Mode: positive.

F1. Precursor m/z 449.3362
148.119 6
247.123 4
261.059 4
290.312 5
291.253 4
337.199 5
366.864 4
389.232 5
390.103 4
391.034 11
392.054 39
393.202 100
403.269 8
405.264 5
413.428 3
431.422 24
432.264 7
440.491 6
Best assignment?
Tentative composition C26H45N2O4+. A better scan would help confirm this. Much of the strong signal is not assigned to this ion. RT 702 s.

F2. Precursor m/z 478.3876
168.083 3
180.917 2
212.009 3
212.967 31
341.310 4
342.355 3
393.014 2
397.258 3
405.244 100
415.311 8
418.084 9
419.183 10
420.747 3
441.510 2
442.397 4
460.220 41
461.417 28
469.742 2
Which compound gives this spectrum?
Tentative composition C29H52NO4+. A better scan would help confirm this. Much of the strong signal is not assigned to this ion. RT 706 s.

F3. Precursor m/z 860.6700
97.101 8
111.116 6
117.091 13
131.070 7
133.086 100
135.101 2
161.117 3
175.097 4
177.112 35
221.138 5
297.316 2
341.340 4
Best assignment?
Fragments with one fitting formula: 133.086 C6H13O3+, 131.070 C6H11O3+, 117.091 C6H13O2+, 111.116 C8H15+, 97.101 C7H13+. Possible markers: 133.086 (polyethylene glycol unit). RT 686 s.

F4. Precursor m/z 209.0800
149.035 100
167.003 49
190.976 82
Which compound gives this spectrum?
Tentative composition C11H13O4+. Much of the strong signal is not assigned to this ion. RT 667 s.

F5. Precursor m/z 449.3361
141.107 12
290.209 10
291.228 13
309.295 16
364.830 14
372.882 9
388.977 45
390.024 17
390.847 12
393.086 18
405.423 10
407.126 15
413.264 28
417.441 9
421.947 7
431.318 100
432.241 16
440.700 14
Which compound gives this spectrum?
Tentative composition C26H45N2O4+. Much of the strong signal is not assigned to this ion. RT 738 s.

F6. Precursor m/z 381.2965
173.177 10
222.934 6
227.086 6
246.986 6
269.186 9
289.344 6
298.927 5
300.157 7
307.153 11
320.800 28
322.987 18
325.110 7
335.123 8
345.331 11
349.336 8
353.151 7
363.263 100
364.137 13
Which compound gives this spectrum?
Tentative composition C21H42NaO4+. A better scan would help confirm this. Much of the strong signal is not assigned to this ion. RT 709 s.

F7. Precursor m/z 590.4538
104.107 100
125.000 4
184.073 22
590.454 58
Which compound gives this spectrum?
A weak lead: LPC O-24:2, C32H64NO6P, [M+H]+. (p = 0.67). RT 756 s.
Annotated peaks: m/z 104.107 C5H14NO+; m/z 184.073 C5H15NO4P+; m/z 590.454 precursor

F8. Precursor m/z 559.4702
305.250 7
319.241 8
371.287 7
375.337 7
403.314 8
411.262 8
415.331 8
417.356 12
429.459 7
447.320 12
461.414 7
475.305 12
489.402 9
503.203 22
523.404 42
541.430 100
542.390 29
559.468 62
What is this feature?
Tentative composition C36H63O4+. A better scan would help confirm this. Much of the strong signal is not assigned to this ion. RT 688 s.

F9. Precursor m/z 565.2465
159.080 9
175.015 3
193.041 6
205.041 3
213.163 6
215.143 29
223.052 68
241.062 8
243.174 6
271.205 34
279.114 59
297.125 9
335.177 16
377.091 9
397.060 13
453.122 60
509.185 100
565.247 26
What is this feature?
Tentative composition C29H43O7P2+. (p = 0.58). RT 721 s.
Annotated peaks: m/z 159.080 C11H11O+; m/z 213.163 C16H21+; m/z 215.143 C15H19O+; m/z 223.052 C11H12O3P+; m/z 241.062 C11H14O4P+; m/z 243.174 C17H23O+; m/z 271.205 C19H27O+; m/z 279.114 C15H20O3P+; m/z 297.125 C15H22O4P+; m/z 335.177 C19H28O3P+; m/z 377.091 C15H23O7P2+; m/z 397.060 C17H19O7P2+; m/z 453.122 C21H27O7P2+; m/z 509.185 C25H35O7P2+ (loss of C4H8); m/z 565.247 precursor

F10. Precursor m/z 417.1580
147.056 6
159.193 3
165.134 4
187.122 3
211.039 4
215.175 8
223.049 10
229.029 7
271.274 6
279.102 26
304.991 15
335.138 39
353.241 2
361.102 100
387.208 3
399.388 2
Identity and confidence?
Tentative composition C19H31O6P2+. A better scan would help confirm this. Much of the strong signal is not assigned to this ion. RT 756 s.

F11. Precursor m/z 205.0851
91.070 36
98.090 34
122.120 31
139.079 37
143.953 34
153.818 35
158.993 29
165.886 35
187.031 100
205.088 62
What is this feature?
Tentative composition C12H13O3+. A better scan would help confirm this. RT 734 s.

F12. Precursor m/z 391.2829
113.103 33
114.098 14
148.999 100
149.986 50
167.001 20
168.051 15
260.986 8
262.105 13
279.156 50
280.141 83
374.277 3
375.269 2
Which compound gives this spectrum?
Tentative composition C24H39O4+. A better scan would help confirm this. Much of the strong signal is not assigned to this ion. RT 735 s.

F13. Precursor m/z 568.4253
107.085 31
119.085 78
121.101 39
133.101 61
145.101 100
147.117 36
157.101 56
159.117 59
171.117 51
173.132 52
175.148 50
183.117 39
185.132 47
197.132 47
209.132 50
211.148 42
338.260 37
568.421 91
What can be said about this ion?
Fragments with one fitting formula: 173.132 C13H17+, 171.117 C13H15+, 159.117 C12H15+, 157.101 C12H13+, 147.117 C11H15+, 145.101 C11H13+, 133.101 C10H13+, 121.101 C9H13+, 119.085 C9H11+, 107.085 C8H11+. Ranked ion formulas (unconfirmed): C36H59NO2P+ 0.14. RT 675 s.

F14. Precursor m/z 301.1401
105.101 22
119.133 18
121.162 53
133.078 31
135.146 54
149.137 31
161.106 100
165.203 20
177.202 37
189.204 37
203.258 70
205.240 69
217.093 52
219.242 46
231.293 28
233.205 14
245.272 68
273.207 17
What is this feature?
Composition C16H22NaO4+; not identified further. A better scan would help confirm this. RT 719 s.

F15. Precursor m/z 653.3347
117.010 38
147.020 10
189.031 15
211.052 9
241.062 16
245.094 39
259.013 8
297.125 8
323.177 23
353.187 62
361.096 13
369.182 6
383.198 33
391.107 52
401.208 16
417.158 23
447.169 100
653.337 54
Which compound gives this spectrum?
Tentative composition C34H55O8P2+. (p = 0.57). RT 723 s.
Annotated peaks: m/z 147.020 C5H8O3P+; m/z 189.031 C7H10O4P+; m/z 211.052 C10H12O3P+; m/z 241.062 C11H14O4P+; m/z 245.094 C11H18O4P+; m/z 259.013 C6H13O7P2+; m/z 297.125 C15H22O4P+; m/z 323.177 C18H28O3P+; m/z 353.187 C19H30O4P+; m/z 361.096 C15H23O6P2+; m/z 369.182 C19H30O5P+; m/z 383.198 C20H32O5P+; m/z 391.107 C16H25O7P2+; m/z 417.158 C19H31O6P2+; m/z 447.169 C20H33O7P2+; m/z 653.337 precursor

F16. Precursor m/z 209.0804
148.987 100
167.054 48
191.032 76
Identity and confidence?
Tentative composition C11H13O4+. A better scan would help confirm this. Much of the strong signal is not assigned to this ion. RT 693 s.

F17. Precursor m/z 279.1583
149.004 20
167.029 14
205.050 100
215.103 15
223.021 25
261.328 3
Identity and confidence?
Composition C16H23O4+; not identified further. A better scan would help confirm this. Much of the strong signal is not assigned to this ion. RT 721 s.

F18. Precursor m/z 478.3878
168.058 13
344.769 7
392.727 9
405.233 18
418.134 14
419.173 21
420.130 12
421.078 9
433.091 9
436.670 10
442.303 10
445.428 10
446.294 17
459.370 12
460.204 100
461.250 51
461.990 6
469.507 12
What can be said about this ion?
Tentative composition C29H52NO4+. A better scan would help confirm this. Much of the strong signal is not assigned to this ion. RT 683 s.

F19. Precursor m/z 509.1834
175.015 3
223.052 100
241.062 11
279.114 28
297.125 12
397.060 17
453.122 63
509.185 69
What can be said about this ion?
Reads as metal adduct ion. (p = 0.66). RT 722 s.

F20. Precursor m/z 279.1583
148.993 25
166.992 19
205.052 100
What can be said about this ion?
Composition C16H23O4+; not identified further. A better scan would help confirm this. Much of the strong signal is not assigned to this ion. RT 701 s.

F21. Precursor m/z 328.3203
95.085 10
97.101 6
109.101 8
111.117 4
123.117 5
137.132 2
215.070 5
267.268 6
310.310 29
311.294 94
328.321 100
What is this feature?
[M+H]+ of C20H41NO2; probably NAE 18:0, CCCCCCCCCCCCCCCCCC(=O)NCCO or a near isomer. Class: Organonitrogen compounds. (p = 0.70). RT 643 s.
Candidates for C20H41NO2 [M+H]+, with the chance of each: NAE 18:0, CCCCCCCCCCCCCCCCCC(=O)NCCO (0.70); something else (0.30)
Annotated peaks: m/z 95.085 C7H11+; m/z 97.101 C7H13+; m/z 109.101 C8H13+; m/z 123.117 C9H15+; m/z 267.268 C18H35O+ (loss of C2H7NO); m/z 310.310 C20H40NO+ (loss of H2O); m/z 311.294 C20H39O2+ (loss of NH3); m/z 328.321 precursor

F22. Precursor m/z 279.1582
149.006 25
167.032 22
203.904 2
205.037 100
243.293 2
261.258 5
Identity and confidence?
Composition C16H23O4+; not identified further. A better scan would help confirm this. Much of the strong signal is not assigned to this ion. RT 679 s.

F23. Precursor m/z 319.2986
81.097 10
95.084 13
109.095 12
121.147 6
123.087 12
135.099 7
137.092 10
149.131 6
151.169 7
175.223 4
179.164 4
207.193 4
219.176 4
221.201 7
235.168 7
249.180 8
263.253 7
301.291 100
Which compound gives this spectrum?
Composition C22H39O+; not identified further. A better scan would help confirm this. RT 718 s.

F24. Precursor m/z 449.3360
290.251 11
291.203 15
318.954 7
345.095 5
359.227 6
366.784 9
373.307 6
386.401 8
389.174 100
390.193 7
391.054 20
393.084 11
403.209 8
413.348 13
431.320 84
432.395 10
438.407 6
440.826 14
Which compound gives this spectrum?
Tentative composition C26H45N2O4+. RT 651 s.

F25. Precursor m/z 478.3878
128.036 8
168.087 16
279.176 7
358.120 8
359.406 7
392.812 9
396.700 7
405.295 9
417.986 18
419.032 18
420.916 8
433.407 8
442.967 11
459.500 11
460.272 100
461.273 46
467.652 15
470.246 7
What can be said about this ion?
Tentative composition C29H52NO4+. Much of the strong signal is not assigned to this ion. RT 746 s.

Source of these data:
Organism or sample type: Homo sapiens
MS platform: LTQ Velos ETD
Run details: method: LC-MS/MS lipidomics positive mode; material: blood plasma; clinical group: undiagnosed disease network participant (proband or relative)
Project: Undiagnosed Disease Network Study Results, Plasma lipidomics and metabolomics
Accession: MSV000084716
